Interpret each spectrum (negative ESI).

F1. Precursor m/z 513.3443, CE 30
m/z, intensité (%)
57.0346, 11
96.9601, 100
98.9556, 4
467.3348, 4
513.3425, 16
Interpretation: Composition C28H49O8-; not identified further. A better scan would help confirm this. The spectrum may be mixed. RT 691 s.

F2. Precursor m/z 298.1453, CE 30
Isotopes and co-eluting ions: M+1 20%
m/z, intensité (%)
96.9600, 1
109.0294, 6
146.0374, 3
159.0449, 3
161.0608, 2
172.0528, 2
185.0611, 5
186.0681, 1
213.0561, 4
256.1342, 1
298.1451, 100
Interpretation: [M-H]- of C18H21NO3; best candidate, uncertain: O=C(C=CC=CC=Cc1ccc(O)c(O)c1)N1CCCCC1. (p = 0.53). RT 693 s.
Fragment ions: 109.0294 C6H5O2-; 146.0374 C9H6O2-•; 159.0449 C10H7O2-; 161.0608 C10H9O2-; 172.0528 C11H8O2-•; 185.0611 C12H9O2-; 186.0681 C12H10O2-•; 213.0561 C13H9O3-; 256.1342 C16H18NO2-; 298.1451 C18H20NO3- precursor
Ranked candidates for C18H21NO3 [M-H]-: O=C(C=CC=CC=Cc1ccc(O)c(O)c1)N1CCCCC1 0.53; not listed 0.47

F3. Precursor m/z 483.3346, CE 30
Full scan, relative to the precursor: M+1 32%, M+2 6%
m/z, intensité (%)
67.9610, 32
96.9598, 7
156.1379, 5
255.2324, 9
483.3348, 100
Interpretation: Ion formula probably C27H47O7-. A better scan would help confirm this. RT 685 s.

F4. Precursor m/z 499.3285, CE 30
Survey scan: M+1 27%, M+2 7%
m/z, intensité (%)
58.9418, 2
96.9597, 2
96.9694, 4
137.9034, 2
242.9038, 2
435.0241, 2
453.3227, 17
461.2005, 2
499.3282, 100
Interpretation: Ion formula probably C27H47O8-. (p = 0.73). RT 681 s.
Fragment ions: 453.3227 C26H45O6-; 499.3282 C27H47O8- precursor

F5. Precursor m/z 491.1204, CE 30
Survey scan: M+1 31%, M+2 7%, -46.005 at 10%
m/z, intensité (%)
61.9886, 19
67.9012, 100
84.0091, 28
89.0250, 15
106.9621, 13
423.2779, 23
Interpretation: Composition C23H23O12-; not identified further. A better scan would help confirm this. Some main peaks are unassigned, so the spectrum may be mixed. RT 683 s.

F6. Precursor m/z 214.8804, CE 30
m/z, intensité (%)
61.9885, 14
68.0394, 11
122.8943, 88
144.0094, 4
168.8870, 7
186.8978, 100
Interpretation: Reads as inorganic or metal-containing ion. (p = 0.80). RT 693 s.

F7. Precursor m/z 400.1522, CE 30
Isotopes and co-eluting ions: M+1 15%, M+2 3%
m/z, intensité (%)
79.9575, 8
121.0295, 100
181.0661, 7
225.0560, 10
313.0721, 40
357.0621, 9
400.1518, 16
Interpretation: C19H27O7S-; most likely C19H28O7S as [M-H]-. No structure assigned. Likely class: Benzopyrans. The selected precursor is its M+1 isotope peak. (p = 0.92). RT 682 s.

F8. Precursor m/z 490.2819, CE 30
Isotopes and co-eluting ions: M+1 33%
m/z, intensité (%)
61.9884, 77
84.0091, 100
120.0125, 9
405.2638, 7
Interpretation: Ion formula probably C27H40NO7-. A better scan would help confirm this. (p = 0.75). RT 677 s.
Fragment ions: 84.0091 C3H2NO2-; 405.2638 C24H37O5-

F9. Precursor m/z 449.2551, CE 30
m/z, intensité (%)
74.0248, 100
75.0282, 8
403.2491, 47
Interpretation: Ion formula probably C25H37O7-. The spectrum may be mixed. RT 693 s.

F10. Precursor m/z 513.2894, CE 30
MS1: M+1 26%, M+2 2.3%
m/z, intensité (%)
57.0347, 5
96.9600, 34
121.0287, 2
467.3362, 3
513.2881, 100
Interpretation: Ion formula probably C27H45O7S-. This ion alone may not settle the call. (p = 0.80). RT 685 s.
Fragment ions: 57.0347 C3H5O-; 96.9600 HO4S-; 121.0287 C7H5O2-; 513.2881 C27H45O7S- precursor

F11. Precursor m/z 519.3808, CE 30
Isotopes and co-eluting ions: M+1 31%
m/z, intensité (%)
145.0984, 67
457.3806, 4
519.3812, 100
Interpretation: C30H51N2O5-; most likely C30H52N2O5 as [M-H]-. No structure assigned. Likely class: Steroids and steroid derivatives. (p = 0.89). RT 672 s.
Fragment ions: 145.0984 C6H13N2O2-; 457.3806 C29H49N2O2-; 519.3812 C30H51N2O5- precursor
Ranked candidates for C30H52N2O5 [M-H]-: Lys-HDCA, CC(CCC(=O)NC(CCCCN)C(=O)O)C1CCC2C3CC(O)C4CC(O)CCC4(C)C3CCC12C (in silico) 0.12; CC(CCC(=O)NCCCCC(N)C(=O)O)C1CCC2C3CCC4CC(O)CCC4(C)C3CC(O)C12C 0.11; Lys-CDCA, CC(CCC(=O)NC(CCCCN)C(=O)O)C1CCC2C3C(O)CC4CC(O)CCC4(C)C3CCC12C 0.09; Lys-DCA, CC(CCC(=O)NC(CCCCN)C(=O)O)C1CCC2C3CCC4CC(O)CCC4(C)C3CC(O)C12C 0.04; CC(CCC(=O)NCCCCC(N)C(=O)O)C1CCC2C3C(O)CC4CC(O)CCC4(C)C3CCC12C (in silico) 0.03; not listed 0.61

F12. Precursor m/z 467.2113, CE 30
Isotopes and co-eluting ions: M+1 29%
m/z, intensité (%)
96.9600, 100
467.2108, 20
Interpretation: C24H35O7S-; most likely C24H36O7S as [M-H]-. No structure assigned. Likely class: Steroids and steroid derivatives. A better scan would help confirm this. (p = 0.76). RT 686 s.
Fragment ions: 96.9600 HO4S-; 467.2108 C24H35O7S- precursor

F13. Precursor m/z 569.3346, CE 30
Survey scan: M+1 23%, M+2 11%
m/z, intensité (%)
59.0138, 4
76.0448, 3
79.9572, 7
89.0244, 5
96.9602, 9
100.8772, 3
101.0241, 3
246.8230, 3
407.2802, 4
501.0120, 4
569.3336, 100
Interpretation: Composition C30H49O10-; not identified further. A better scan would help confirm this. RT 681 s.

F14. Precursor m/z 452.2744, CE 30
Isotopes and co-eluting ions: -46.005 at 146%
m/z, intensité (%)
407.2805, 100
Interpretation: Ion formula probably C25H39O7-. The selected precursor is its M+1 isotope peak. (p = 0.89). RT 670 s.

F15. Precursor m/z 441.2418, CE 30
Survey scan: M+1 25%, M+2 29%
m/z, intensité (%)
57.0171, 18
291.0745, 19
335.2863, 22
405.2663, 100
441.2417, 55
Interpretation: Ion formula probably C24H38ClO5-. RT 678 s.

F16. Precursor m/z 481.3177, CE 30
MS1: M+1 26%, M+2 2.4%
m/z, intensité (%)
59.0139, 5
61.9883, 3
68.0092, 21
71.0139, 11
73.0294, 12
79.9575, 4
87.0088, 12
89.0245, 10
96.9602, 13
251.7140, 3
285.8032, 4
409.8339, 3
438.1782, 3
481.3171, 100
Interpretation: Ion formula probably C27H45O7-. A better scan would help confirm this. RT 695 s.

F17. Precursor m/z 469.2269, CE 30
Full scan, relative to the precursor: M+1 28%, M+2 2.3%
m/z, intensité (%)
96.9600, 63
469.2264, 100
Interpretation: C24H37O7S-; most likely C24H38O7S as [M-H]-. No structure assigned. Likely class: Steroids and steroid derivatives. A better scan would help confirm this. (p = 0.83). RT 687 s.
Fragment ions: 96.9600 HO4S-; 469.2264 C24H37O7S- precursor

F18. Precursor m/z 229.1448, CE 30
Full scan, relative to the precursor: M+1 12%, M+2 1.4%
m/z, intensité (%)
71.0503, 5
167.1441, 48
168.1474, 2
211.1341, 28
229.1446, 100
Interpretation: [M-H]- of C12H22O4; a weak lead is Dodecanedioic acid, O=C(O)CCCCCCCCCCC(=O)O or something close to it. Likely class: Fatty Acyls. (p = 0.55). RT 687 s.
Fragment ions: 71.0503 C4H7O-; 167.1441 C11H19O-; 211.1341 C12H19O3-; 229.1446 C12H21O4- precursor
Ranked candidates for C12H22O4 [M-H]-: Dodecanedioic acid, O=C(O)CCCCCCCCCCC(=O)O 0.55; not listed 0.45

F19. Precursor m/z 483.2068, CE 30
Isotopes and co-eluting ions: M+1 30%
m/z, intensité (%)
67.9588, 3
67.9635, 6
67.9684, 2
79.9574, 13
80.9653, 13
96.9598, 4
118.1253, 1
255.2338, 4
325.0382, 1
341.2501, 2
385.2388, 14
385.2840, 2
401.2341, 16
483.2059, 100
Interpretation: Ion formula probably C24H35O8S-. (p = 0.67). RT 690 s.
Fragment ions: 80.9653 HO3S-; 96.9598 HO4S-; 255.2338 C16H31O2-; 325.0382 C14H13O7S-; 385.2388 C24H33O4-; 401.2341 C24H33O5-; 483.2059 C24H35O8S- precursor

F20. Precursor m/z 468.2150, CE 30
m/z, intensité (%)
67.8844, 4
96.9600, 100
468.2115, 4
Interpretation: C24H35O7S-; most likely C24H36O7S as [M-H]-. No structure assigned. Likely class: Steroids and steroid derivatives. The selected precursor is its M+1 isotope peak. (p = 0.76). RT 688 s.

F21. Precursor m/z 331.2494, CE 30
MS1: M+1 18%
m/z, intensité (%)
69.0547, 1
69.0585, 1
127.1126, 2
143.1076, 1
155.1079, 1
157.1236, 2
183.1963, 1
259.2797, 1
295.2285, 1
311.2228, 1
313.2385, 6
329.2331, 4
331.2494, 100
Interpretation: C18H35O5-; most likely C18H36O5 as [M-H]-. No structure assigned. Likely class: Fatty Acyls. (p = 0.96). RT 670 s.
Fragment ions: 127.1126 C8H15O-; 143.1076 C8H15O2-; 155.1079 C9H15O2-; 157.1236 C9H17O2-; 295.2285 C18H31O3-; 313.2385 C18H33O4-; 331.2494 C18H35O5- precursor
Ranked candidates for C18H36O5 [M-H]-: Isophloionolic acid, O=C(O)CCCCCCCC(O)C(O)CCCCCCCCO 0.30; 9,10,11-trihydroxyoctadecanoic acid, CCCCCCCC(O)C(O)C(O)CCCCCCCC(=O)O 0.19; 9,10,13-trihydroxystearic acid, CCCCCC(O)CCC(O)C(O)CCCCCCCC(=O)O 0.03; not listed 0.48

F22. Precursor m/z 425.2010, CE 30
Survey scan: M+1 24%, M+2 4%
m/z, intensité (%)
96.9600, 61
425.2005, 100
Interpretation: C22H33O6S-; most likely C22H34O6S as [M-H]-. No structure assigned. (p = 0.71). RT 692 s.
Fragment ions: 96.9600 HO4S-; 425.2005 C22H33O6S- precursor
Ranked candidates for C22H34O6S [M-H]-: CC(OS(=O)(=O)O)C1CCC2C3CCC4CC(C(=O)O)=CCC4(C)C3CCC12C 0.14; not listed 0.86

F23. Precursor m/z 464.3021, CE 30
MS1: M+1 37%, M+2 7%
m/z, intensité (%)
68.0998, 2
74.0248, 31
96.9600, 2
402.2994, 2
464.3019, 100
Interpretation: [M-H]- of C26H43NO6; best candidate, uncertain: glycocholic acid, CC(CCC(=O)NCC(=O)O)C1CCC2C3C(O)CC4CC(O)CCC4(C)C3CC(O)C12C. Likely class: Steroids and steroid derivatives. (p = 0.58). RT 692 s.
Fragment ions: 74.0248 C2H4NO2-; 464.3019 C26H42NO6- precursor
Ranked candidates for C26H43NO6 [M-H]-: glycocholic acid, CC(CCC(=O)NCC(=O)O)C1CCC2C3C(O)CC4CC(O)CCC4(C)C3CC(O)C12C 0.58; glycohyocholic acid, CC(CCC(=O)NCC(=O)O)C1CCC2C3C(O)C(O)C4CC(O)CCC4(C)C3CCC12C 0.04; not listed 0.38

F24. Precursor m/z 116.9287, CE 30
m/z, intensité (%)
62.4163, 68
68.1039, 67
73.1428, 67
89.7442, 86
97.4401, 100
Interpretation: Reads as inorganic or metal-containing ion. A better scan would help confirm this. (p = 0.72). RT 683 s.

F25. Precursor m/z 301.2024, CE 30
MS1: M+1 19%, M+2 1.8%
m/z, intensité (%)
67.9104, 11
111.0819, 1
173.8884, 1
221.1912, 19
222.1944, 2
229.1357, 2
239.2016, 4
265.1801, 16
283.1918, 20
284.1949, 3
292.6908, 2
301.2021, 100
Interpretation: [M-H]- of C16H30O5; a weak lead is xi-8-Hydroxyhexadecanedioic acid, O=C(O)CCCCCCCC(O)CCCCCCC(=O)O or something close to it. Likely class: Fatty Acyls. (p = 0.51). RT 685 s.
Fragment ions: 111.0819 C7H11O-; 221.1912 C15H25O-; 239.2016 C15H27O2-; 265.1801 C16H25O3-; 283.1918 C16H27O4-; 301.2021 C16H29O5- precursor
Ranked candidates for C16H30O5 [M-H]-: xi-8-Hydroxyhexadecanedioic acid, O=C(O)CCCCCCCC(O)CCCCCCC(=O)O 0.34; xi-7-Hydroxyhexadecanedioic acid, O=C(O)CCCCCCCCC(O)CCCCCC(=O)O 0.08; 5-hydroxyhexadecanedioic acid, O=C(O)CCCCCCCCCCC(O)CCCC(=O)O 0.05; not listed 0.53

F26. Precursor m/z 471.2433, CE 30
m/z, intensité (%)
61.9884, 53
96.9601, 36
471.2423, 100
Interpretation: Ion formula probably C24H39O7S-. The spectrum may be mixed. RT 670 s.

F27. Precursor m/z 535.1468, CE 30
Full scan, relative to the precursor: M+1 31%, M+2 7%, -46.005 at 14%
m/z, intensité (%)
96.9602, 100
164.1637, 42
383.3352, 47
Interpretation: Ion formula probably C25H27O13-. A better scan would help confirm this. RT 689 s.

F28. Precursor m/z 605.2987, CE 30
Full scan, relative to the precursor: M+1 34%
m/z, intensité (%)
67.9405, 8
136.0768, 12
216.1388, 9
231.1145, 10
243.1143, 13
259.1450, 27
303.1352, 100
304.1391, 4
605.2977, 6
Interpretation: Candidate ion formulas, none certain: C33H41N4O7- (85% of fragment height). RT 679 s.

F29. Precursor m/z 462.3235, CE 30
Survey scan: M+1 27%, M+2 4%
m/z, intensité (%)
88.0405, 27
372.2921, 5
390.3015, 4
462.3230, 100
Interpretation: Likely CC(CCC(=O)NCCC(=O)O)C1CCC2C3CCC4CC(O)CCC4(C)C3CC(O)C12C or a close isomer (C27H45NO5, [M-H]-). Likely class: Steroids and steroid derivatives. (p = 0.81). RT 695 s.
Fragment ions: 88.0405 C3H6NO2-; 390.3015 C24H40NO3-; 462.3230 C27H44NO5- precursor
Ranked candidates for C27H45NO5 [M-H]-: CC(CCC(=O)NCCC(=O)O)C1CCC2C3CCC4CC(O)CCC4(C)C3CC(O)C12C 0.17; Sarcoursodeoxycholic acid, CC(CCC(=O)N(C)CC(=O)O)C1CCC2C3C(O)CC4CC(O)CCC4(C)C3CCC12C 0.10; CC(CCC(=O)NCCC(=O)O)C1CCC2C3C(O)CC4CC(O)CCC4(C)C3CCC12C (in silico) 0.07; Ala-DCA, CC(NC(=O)CCC(C)C1CCC2C3CCC4CC(O)CCC4(C)C3CC(O)C12C)C(=O)O 0.06; CC(CCC(=O)NCCC(=O)O)C1CCC2C3CC(O)C4CC(O)CCC4(C)C3CCC12C (in silico) 0.03; not listed 0.57

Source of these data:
Instrument: Thermo Scientific Q Exactive Plus
